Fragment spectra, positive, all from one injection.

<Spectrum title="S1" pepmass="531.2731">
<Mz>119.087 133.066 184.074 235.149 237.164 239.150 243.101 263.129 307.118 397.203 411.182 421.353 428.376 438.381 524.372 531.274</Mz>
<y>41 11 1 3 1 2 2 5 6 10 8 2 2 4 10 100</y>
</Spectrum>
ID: Ion formula probably C33H39O6+. Another ion of the same compound would help confirm this. Elutes at 2.2 min.

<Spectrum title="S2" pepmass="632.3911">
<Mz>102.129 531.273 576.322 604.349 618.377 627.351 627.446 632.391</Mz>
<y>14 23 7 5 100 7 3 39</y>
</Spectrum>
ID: Ranked ion formulas (unconfirmed): C39H54NO6+ 0.09. Elutes at 2.2 min.

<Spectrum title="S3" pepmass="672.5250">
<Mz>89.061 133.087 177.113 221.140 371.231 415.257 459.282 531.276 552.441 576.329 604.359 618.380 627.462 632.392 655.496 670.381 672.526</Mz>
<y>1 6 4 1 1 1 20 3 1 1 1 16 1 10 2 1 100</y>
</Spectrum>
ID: Fragments: 459.282 C20H43O11+, 133.087 C6H13O3+. Ion C34H74NO11+, likely [M+NH4]+ of C34H70O11; structure open. Elutes at 2.2 min.
Possible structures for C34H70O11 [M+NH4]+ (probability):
  0.12 CCCCCCCCCCCCCCOCCOCCOCCOCCOCCOCCOCCOCCOCCOCCO
  0.05 CCCCCCCCCCCCC(C)OCCOCCOCCOCCOCCOCCOCCOCCOCCOCCO (in silico)
  0.83 none of these

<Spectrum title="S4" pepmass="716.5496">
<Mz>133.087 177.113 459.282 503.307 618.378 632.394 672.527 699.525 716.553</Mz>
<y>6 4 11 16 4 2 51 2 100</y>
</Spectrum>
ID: Ion formula probably C36H78NO12+. Elutes at 2.2 min.

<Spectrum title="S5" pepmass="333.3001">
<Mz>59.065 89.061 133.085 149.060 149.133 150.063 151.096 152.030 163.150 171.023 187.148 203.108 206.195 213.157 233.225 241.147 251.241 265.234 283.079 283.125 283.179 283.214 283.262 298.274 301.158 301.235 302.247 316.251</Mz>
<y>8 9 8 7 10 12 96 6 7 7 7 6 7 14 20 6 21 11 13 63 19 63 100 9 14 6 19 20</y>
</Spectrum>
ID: Ion formula probably C19H41O4+. Another ion of the same compound would help confirm this. Elutes at 2.2 min.

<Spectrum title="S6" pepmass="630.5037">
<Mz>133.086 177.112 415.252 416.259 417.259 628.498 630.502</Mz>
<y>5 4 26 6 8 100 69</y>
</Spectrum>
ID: Ion C32H70NO10+, likely [M+NH4]+ of C32H66O10; structure open. What was isolated is the M+2 isotope of that ion. Elutes at 2.2 min.

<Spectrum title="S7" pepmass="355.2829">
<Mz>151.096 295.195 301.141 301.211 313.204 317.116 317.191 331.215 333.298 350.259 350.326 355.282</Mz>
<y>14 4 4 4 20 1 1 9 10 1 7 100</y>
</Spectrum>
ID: Ion formula probably C19H40NaO4+. Elutes at 2.3 min.

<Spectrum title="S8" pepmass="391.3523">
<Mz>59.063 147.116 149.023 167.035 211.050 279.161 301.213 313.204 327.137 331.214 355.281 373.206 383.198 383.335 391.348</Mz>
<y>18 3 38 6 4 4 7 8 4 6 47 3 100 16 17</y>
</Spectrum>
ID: Ion formula C21H47N2O4+; adduct and structure open. Another ion of the same compound would help confirm this. Much of the strong signal is not assigned to this ion. Elutes at 2.3 min.

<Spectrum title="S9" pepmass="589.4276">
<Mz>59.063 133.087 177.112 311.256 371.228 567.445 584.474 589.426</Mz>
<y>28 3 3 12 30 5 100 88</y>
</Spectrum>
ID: Ion formula C30H62NaO9+; adduct and structure open. Another ion of the same compound would help confirm this. Elutes at 2.3 min.

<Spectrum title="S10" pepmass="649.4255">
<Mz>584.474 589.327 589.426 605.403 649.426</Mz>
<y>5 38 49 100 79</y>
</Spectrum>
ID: Ion formula probably C35H62NaO9+. Elutes at 2.3 min.
Possible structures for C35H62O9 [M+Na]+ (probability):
  0.12 CCCCCC(O)C=CC1OC(O)CC(O)C1CC=CCCCC(=O)OCC(O)COC(=O)CCCCCCCCC(C)C
  0.88 none of these

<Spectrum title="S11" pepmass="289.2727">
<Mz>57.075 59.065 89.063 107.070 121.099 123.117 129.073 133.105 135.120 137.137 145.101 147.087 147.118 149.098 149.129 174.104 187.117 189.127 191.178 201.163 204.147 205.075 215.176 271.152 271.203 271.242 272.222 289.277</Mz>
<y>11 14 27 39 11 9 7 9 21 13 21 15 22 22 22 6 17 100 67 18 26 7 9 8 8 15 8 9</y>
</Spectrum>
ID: Low-mass fragments fit 107.070 C4H11O3+. Elutes at 2.3 min.

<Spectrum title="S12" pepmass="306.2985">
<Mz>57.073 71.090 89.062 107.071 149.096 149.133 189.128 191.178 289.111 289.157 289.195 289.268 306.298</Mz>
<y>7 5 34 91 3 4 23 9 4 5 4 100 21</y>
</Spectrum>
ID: Ion formula probably C17H40NO3+. This scan alone may not settle the call. Elutes at 2.3 min.

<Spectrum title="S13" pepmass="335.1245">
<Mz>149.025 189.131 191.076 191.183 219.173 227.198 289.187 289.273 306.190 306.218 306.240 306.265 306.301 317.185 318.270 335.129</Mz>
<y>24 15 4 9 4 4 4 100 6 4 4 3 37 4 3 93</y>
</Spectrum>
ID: Ion formula C19H20NaO4+; adduct and structure open. Another ion of the same compound would help confirm this. Much of the strong signal is not assigned to this ion. Elutes at 2.3 min.

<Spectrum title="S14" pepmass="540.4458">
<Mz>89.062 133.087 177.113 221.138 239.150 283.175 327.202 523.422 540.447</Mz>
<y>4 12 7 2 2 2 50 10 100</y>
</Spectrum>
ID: Mass differences fit NH3 to 523.422. Ion C28H62NO8+, likely [M+NH4]+ of C28H58O8; structure open. Elutes at 2.4 min.
Possible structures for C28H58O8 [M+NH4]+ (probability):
  0.26 CCCCCCCCCCCCCCOCCOCCOCCOCCOCCOCCOCCO
  0.06 CCCCCCCCCCCCC(C)OCCOCCOCCOCCOCCOCCOCCO (in silico)
  0.68 none of these

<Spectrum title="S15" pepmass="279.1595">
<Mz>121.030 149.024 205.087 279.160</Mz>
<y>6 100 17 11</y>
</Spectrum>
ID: Tentatively Dibutyl phthalate, CCCCOC(=O)c1ccccc1C(=O)OCCCC or a related isomer (C16H22O4, [M+H]+). Likely class: Benzene and substituted derivatives. Elutes at 2.4 min.
Possible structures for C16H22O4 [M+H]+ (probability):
  0.40 Dibutyl phthalate, CCCCOC(=O)c1ccccc1C(=O)OCCCC
  0.07 Octyl hydrogen phthalate, CCCCCCCCOC(=O)c1ccccc1C(=O)O
  0.07 Diisobutyl phthalate, CC(C)COC(=O)c1ccccc1C(=O)OCC(C)C
  0.06 Butyl isobutyl phthalate, CCCCOC(=O)c1ccccc1C(=O)OCC(C)C
  0.40 none of these

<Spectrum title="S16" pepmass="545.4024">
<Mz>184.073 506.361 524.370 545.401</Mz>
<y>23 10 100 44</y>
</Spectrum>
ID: Ion formula probably C28H58NaO8+. Another ion of the same compound would help confirm this. Elutes at 2.4 min.

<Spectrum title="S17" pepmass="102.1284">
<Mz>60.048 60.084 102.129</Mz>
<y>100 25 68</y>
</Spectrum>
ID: Ion formula probably C6H16N+. Much of the strong signal is not assigned to this ion. Elutes at 2.4 min.

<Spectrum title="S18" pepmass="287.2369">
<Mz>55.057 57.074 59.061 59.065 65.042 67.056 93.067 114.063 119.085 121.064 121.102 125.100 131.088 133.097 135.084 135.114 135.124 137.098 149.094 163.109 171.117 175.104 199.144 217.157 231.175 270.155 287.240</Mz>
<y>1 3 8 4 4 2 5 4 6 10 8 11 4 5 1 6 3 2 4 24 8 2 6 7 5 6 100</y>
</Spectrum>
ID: Mass differences fit C4H8 to 231.175. Main product ions: 121.102 C9H13+, 121.064 C8H9O+. Ion C20H31O+, likely [M+H]+ of C20H30O; structure open. Elutes at 2.4 min.

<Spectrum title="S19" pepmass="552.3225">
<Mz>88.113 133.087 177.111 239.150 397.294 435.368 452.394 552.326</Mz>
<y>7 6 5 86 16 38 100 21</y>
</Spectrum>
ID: Low-mass fragments fit 133.087 C6H13O3+, 88.113 C5H14N+. Elutes at 2.4 min.

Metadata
Sample origin: Mus musculus
Time: 1 year old
Material: retinal tissue
Sex: male
Method: QTOF positive mode
Study: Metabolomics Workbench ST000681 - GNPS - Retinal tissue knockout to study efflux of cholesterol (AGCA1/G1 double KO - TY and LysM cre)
